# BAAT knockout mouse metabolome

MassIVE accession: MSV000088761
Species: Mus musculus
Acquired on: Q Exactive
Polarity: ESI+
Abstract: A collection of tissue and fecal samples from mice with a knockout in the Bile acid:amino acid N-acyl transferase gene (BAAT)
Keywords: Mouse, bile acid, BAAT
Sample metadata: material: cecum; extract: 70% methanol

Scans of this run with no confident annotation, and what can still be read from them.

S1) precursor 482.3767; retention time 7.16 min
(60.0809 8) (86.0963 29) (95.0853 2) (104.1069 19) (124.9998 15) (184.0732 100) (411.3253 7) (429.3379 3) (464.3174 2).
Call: Low-mass fragments fit 104.1069 C5H14NO+, 86.0963 C5H12N+, 60.0809 C3H10N+.

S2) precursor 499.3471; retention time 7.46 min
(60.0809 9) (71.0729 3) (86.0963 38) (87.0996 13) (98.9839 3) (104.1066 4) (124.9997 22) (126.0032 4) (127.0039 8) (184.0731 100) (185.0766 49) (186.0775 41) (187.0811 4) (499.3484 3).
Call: Low-mass fragments fit 86.0963 C5H12N+, 60.0809 C3H10N+.

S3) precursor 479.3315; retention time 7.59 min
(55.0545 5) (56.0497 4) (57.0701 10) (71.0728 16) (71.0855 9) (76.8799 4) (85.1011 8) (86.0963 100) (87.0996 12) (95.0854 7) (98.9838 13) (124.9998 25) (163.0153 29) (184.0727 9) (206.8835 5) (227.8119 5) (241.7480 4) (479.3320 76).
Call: A weak lead: LPC 16:0, C24H50NO7P, [M+H-H2O]+. The selected precursor is its M+1 isotope peak. Estimated probability 0.63.

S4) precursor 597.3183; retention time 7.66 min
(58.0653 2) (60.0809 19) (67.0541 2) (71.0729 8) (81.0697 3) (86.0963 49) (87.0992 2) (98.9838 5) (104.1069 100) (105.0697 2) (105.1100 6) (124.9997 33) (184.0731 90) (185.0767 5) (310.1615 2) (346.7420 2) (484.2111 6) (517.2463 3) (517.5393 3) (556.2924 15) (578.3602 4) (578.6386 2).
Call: Low-mass fragments fit 104.1069 C5H14NO+, 86.0963 C5H12N+, 60.0809 C3H10N+.

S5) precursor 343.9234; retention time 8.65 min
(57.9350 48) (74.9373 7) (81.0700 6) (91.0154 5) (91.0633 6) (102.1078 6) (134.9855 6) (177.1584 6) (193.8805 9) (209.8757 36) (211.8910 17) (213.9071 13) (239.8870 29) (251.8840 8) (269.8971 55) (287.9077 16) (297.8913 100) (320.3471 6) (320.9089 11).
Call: Reads as inorganic or metal-containing ion. Estimated probability 0.80.

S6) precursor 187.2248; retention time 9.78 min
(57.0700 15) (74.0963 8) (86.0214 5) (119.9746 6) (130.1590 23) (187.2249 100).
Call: Best ion formula, uncertain: C12H28N+. The selected precursor is its M+1 isotope peak. Estimated probability 0.86.
